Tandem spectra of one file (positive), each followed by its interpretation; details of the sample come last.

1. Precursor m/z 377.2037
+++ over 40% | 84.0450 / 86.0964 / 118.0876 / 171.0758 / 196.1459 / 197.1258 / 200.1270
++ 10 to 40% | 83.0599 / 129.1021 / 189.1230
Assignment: By mass alone: 86.0964 C5H12N+, 84.0450 C4H6NO+, 83.0599 C4H7N2+. Eluted at 61 s.

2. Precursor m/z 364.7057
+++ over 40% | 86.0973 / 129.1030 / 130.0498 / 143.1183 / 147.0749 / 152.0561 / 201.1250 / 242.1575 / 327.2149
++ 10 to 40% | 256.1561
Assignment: By mass alone: 130.0498 C5H8NO3+, 129.1030 C6H13N2O+, 86.0973 C5H12N+. Eluted at 63 s.

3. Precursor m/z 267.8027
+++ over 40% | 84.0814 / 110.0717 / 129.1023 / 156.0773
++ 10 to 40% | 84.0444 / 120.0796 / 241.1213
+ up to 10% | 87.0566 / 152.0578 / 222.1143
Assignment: Unassigned. Eluted at 72 s.

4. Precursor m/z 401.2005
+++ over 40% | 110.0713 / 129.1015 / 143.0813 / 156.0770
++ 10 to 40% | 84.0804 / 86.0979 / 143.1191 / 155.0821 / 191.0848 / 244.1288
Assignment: By mass alone: 143.1191 C7H15N2O+, 143.0813 C6H11N2O2+, 110.0713 C5H8N3+, 84.0804 C5H10N+. Eluted at 73 s.

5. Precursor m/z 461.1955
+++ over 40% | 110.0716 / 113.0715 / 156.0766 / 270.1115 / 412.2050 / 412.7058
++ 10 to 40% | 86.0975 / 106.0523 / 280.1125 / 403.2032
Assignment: By mass alone: 156.0766 C6H10N3O2+, 113.0715 C5H9N2O+, 86.0975 C5H12N+. Formula candidates: C19H30N6NaO4S+, score 0.23. Eluted at 78 s.

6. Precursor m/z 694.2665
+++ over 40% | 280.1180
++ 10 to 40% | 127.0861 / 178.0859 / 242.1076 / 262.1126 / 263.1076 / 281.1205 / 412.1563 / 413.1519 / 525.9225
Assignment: No confident match or formula. Eluted at 88 s.

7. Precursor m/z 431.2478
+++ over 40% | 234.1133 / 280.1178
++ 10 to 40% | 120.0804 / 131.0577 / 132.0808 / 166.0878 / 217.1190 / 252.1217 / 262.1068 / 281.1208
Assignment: Best ion formula, uncertain: C19H35N4O7+. This scan alone may not settle the call. Eluted at 90 s.
Annotated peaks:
  120.0804 = C8H10N+
  132.0808 = C9H10N+
  217.1190 = C9H17N2O4+
  234.1133 = C13H16NO3+

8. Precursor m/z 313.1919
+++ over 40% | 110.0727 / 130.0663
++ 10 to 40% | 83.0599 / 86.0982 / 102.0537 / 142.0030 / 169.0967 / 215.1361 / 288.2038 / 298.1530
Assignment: By mass alone: 130.0663 C9H8N+, 83.0599 C4H7N2+. Formula candidates: C19H25N2O2+, score 0.47. Eluted at 101 s.

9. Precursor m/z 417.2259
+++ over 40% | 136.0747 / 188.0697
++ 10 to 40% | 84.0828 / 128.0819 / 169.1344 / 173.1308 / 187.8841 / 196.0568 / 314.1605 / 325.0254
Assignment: By mass alone: 169.1344 C9H17N2O+, 128.0819 C5H10N3O+. Eluted at 124 s.

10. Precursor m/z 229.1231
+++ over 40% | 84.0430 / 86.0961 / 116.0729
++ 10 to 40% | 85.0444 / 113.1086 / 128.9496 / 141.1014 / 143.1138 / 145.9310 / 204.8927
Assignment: No annotation. Eluted at 129 s.

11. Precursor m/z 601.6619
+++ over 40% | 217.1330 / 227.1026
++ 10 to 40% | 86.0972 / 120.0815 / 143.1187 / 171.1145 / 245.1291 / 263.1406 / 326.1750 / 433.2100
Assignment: By mass alone: 143.1187 C7H15N2O+, 120.0815 C8H10N+, 86.0972 C5H12N+. Eluted at 160 s.

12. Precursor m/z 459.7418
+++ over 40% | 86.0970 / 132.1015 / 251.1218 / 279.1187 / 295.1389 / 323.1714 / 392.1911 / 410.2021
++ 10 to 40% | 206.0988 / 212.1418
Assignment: By mass alone: 86.0970 C5H12N+. Eluted at 169 s.

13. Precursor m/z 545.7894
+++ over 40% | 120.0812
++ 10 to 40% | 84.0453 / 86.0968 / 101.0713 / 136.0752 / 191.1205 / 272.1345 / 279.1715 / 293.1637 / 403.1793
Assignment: By mass alone: 120.0812 C8H10N+, 101.0713 C4H9N2O+, 86.0968 C5H12N+, 84.0453 C4H6NO+. Eluted at 174 s.

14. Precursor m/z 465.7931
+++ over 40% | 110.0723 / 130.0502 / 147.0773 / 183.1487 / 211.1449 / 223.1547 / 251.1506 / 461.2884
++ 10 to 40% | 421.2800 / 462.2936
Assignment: By mass alone: 130.0502 C5H8NO3+. Eluted at 174 s.

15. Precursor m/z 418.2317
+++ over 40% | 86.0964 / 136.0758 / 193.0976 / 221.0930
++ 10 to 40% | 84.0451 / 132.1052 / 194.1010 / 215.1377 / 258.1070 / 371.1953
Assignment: By mass alone: 86.0964 C5H12N+, 84.0451 C4H6NO+. Eluted at 183 s.

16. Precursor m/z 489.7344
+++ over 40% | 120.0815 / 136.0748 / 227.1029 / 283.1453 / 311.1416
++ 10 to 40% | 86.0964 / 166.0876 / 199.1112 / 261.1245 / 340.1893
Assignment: By mass alone: 166.0876 C9H12NO2+, 120.0815 C8H10N+, 86.0964 C5H12N+. Eluted at 205 s.

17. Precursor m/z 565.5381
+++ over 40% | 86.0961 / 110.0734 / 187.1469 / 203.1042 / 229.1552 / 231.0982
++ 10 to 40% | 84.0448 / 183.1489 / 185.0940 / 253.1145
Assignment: By mass alone: 86.0961 C5H12N+, 84.0448 C4H6NO+. Eluted at 211 s.

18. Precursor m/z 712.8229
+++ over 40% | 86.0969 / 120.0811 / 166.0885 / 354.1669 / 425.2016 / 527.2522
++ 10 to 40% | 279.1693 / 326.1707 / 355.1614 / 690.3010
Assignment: By mass alone: 120.0811 C8H10N+, 86.0969 C5H12N+. Eluted at 251 s.

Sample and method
Source given for the study: multiple bacteria species
Mass spectrometer: maXis
Study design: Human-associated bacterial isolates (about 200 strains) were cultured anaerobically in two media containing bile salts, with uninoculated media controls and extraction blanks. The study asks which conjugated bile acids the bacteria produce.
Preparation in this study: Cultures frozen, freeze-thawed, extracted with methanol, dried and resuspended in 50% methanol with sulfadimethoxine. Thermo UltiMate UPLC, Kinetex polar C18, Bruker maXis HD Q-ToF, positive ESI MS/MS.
Strain: Porphyromonas sp. KLE1280
Extract: methanol
Material: bacterial culture
Time: 72 h anaerobic incubation
Medium: fecal culture medium with bile salts
Method: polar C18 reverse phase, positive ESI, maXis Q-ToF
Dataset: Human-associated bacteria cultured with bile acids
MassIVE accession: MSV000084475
